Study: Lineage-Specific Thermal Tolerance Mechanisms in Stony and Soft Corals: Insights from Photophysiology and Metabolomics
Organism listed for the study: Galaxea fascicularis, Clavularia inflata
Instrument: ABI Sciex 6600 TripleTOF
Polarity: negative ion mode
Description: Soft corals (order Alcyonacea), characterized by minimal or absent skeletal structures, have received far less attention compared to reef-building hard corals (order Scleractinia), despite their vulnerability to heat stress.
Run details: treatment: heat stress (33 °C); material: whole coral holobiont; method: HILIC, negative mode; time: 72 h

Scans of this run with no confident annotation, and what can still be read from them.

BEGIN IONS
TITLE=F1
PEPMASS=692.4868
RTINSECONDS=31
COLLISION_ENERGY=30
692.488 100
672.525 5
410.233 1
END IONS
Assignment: Tentative composition C41H67NNaO6-. This ion alone may not settle the call.

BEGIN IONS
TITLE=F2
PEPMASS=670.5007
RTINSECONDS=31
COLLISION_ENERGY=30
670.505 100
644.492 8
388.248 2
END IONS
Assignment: Tentative composition C41H68NO6-. A better scan would help confirm this. Confidence 0.81.
Peaks: 388.248: C23H34NO4- | 644.492: C39H66NO6- (C2H2 lost) | 670.505: precursor

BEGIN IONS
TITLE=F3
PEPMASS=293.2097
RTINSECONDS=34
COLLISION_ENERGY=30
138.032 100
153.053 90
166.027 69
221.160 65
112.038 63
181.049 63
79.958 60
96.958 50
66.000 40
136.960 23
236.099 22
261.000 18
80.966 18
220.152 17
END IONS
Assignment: Tentative composition C18H29O3-. This ion alone may not settle the call. Much of the strong signal is not assigned to this ion.

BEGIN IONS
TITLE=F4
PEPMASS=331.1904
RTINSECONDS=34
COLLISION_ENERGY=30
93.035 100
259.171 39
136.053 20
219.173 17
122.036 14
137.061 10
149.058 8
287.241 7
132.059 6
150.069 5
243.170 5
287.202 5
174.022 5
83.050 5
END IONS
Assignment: Tentative composition C20H27O4-. Confidence 0.90.
Peaks: 83.050: C5H7O- | 93.035: C6H5O- | 137.061: C8H9O2- (C12H18O2 lost) | 219.173: C15H23O- (C5H4O3 lost) | 259.171: C17H23O2- (C3H4O2 lost) | 287.202: C19H27O2- (CO2 lost)

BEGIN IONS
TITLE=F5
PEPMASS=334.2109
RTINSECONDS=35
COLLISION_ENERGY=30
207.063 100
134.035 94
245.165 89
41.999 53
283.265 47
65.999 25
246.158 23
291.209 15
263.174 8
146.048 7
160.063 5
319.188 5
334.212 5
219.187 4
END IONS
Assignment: The ion is C20H29O4-. The selected precursor is its M+1 isotope peak.

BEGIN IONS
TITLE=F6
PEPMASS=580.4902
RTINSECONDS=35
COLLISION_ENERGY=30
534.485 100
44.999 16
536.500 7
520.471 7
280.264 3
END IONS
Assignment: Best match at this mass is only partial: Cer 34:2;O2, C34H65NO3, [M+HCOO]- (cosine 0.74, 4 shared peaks). Precursor loses CH2O2 to 534.485.

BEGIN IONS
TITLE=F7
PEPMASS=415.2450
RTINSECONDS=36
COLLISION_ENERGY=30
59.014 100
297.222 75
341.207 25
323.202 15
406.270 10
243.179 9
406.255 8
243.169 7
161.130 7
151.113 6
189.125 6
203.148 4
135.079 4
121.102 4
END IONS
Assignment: Likely the lipid FA 22:4;O (C22H36O3, [M-H+HCOONa]-). This ion alone may not settle the call. Confidence 0.83.
Peaks: 59.014: C2H3O2- | 135.079: C7H12NaO- | 151.113: C10H15O- | 189.125: C11H18NaO- | 323.202: C22H27O2- (CH9NaO3 lost) | 341.207: C20H30NaO3- (C3H6O2 lost)

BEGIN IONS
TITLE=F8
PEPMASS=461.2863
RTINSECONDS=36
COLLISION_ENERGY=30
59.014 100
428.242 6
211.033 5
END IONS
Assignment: Formula candidates: C22H41N2O8-, score 0.10. By mass alone: 59.014 C2H3O2-.

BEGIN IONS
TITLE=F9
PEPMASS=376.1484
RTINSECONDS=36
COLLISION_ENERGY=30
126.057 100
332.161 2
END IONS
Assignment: Formula candidates: C18H22N3O6-, score 0.60. The first would be C18H23N3O6 as [M-H]-.

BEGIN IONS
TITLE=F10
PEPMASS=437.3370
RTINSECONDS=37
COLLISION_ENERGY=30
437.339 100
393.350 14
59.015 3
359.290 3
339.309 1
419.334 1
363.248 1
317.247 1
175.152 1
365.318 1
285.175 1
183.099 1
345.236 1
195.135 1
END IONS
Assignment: Likely the lipid FA 30:7 (C30H46O2, [M-H]-). A better scan would help confirm this. Confidence 0.77.
Peaks: 59.015: C2H3O2- | 317.247: C21H33O2- (C9H12 lost) | 365.318: C27H41- (C3H4O2 lost) | 393.350: C29H45- (CO2 lost) | 419.334: C30H43O- (H2O lost) | 437.339: precursor

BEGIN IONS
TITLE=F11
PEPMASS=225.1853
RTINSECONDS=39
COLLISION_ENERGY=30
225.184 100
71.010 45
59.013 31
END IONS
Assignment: Tentative composition C14H25O2-. A better scan would help confirm this.

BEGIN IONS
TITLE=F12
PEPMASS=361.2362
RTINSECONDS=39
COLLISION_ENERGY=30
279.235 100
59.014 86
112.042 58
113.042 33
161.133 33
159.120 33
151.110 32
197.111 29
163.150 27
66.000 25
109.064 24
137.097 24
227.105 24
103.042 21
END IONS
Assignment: Tentative composition C22H33O4-.

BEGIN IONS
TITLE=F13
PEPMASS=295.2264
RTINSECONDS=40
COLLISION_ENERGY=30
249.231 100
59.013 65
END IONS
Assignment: The ion is C18H31O3-. This ion alone may not settle the call.

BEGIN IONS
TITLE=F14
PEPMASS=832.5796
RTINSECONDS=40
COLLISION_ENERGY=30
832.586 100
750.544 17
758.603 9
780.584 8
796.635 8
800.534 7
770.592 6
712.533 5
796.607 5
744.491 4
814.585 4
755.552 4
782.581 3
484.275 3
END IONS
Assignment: Tentative composition C48H83NO8P-. This ion alone may not settle the call.

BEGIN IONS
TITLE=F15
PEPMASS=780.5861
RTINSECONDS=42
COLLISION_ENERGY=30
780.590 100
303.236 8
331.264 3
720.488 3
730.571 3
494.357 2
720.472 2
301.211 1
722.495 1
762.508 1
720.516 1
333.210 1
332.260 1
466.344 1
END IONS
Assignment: Tentative composition C45H83NO7P-. Confidence 0.53.
Peaks: 331.264: C22H35O2- | 332.260: C21H34NO2- | 466.344: C27H49NO3P- | 494.357: C25H53NO6P- | 730.571: C41H81NO7P- (C4H2 lost) | 780.590: precursor

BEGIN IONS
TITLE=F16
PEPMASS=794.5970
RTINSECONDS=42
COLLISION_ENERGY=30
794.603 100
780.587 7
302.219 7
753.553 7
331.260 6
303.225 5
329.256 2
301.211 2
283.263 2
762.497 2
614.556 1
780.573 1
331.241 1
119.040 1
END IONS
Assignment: Tentative composition C46H85NO7P-. This ion alone may not settle the call.

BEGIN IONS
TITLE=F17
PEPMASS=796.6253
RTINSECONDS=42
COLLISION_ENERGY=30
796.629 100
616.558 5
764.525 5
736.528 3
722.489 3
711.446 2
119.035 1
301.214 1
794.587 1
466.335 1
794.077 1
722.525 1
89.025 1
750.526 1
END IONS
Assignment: Tentative composition C46H86NO9-.

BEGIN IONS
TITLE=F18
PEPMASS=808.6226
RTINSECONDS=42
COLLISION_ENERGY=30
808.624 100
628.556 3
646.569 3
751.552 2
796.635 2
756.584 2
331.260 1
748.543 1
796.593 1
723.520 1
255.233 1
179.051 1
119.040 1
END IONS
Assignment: Tentative composition C47H86NO9-. Confidence 0.53.
Peaks: 179.051: C13H7O- | 255.233: C16H31O2- | 628.556: C37H74NO6- (C10H12O3 lost) | 756.584: C46H78NO7- (CH8O2 lost) | 808.624: precursor

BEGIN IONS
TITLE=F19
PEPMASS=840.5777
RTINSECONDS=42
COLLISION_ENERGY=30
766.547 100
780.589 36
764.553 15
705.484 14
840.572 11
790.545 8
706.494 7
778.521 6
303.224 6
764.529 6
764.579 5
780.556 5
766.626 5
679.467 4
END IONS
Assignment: Tentative composition C46H83NO10P-. A better scan would help confirm this.

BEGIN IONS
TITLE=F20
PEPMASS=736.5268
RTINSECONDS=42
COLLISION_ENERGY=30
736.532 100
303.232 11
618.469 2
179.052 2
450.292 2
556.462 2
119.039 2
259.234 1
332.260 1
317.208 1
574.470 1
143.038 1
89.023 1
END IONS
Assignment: Tentative composition C42H75NO7P-.
Peaks: 89.023: C3H5O3- | 303.232: C20H31O2- | 332.260: C21H34NO2- | 736.532: precursor

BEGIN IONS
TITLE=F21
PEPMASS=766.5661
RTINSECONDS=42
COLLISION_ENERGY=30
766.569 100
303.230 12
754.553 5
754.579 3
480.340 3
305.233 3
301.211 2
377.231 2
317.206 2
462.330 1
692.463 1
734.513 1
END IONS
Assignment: A weak lead: PC O-36:4, C44H82NO7P, [M-H]-. This ion alone may not settle the call. Confidence 0.62.
Peaks: 303.230: C20H31O2- | 462.330: C24H49NO5P- | 766.569: precursor

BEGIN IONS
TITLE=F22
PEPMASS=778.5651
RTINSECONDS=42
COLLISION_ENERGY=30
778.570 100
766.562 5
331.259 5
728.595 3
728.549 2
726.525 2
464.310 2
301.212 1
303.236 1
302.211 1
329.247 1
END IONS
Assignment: Tentative composition C45H81NO7P-. A better scan would help confirm this.

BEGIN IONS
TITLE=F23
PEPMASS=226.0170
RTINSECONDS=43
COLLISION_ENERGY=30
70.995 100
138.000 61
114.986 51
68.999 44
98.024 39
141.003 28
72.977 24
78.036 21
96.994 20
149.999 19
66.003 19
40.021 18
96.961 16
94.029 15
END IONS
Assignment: Formula candidates: C9H8NO4S-, score 0.87. Under C9H8NO4S-: peaks explained: 138.000 C6H4NOS-, 114.986 C4H3O2S-, 98.024 C4H4NO2-, 96.994 C4HO3-, 96.961 HO4S-, 94.029 C5H4NO-, 78.036 C5H4N-, 72.977 C2HOS-, 70.995 C3H3S-, 68.999 C3HO2-.

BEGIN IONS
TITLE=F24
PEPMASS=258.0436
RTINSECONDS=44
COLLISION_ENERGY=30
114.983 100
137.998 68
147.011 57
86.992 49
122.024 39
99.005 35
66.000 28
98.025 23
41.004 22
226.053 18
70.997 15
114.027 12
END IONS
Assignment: By mass alone: 98.025 C4H4NO2-, 41.004 C2HO-. The spectrum may be mixed.

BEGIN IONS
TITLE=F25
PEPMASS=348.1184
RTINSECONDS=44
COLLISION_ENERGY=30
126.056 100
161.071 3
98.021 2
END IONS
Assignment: Tentative composition C14H17F3N3O4-. This ion alone may not settle the call. Confidence 0.63.

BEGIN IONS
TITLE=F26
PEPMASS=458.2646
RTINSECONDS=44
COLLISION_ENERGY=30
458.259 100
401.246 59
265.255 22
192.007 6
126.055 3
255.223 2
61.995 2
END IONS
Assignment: Formula candidates: C23H41NO6P-, score 0.88. The first would be C23H42NO6P as [M-H]-. Under C23H41NO6P-: peaks explained: 401.246 C21H38O5P-, 265.255 C18H33O-, 126.055 C6H8NO2-.

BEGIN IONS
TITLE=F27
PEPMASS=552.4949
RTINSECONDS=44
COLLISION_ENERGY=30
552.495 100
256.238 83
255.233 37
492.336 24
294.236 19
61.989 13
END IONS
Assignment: Formula candidates: C34H66NO4-, score 0.76. The spectrum may be mixed.

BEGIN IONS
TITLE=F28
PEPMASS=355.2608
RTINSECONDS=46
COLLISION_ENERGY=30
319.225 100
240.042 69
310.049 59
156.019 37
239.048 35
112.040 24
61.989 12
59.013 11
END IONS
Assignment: By mass alone: 112.040 C5H6NO2-, 59.013 C2H3O2-.

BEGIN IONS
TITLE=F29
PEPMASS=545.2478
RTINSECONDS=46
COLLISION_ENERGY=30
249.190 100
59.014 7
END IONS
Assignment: Tentative composition C27H42ClO9-. This ion alone may not settle the call. Much of the strong signal is not assigned to this ion.
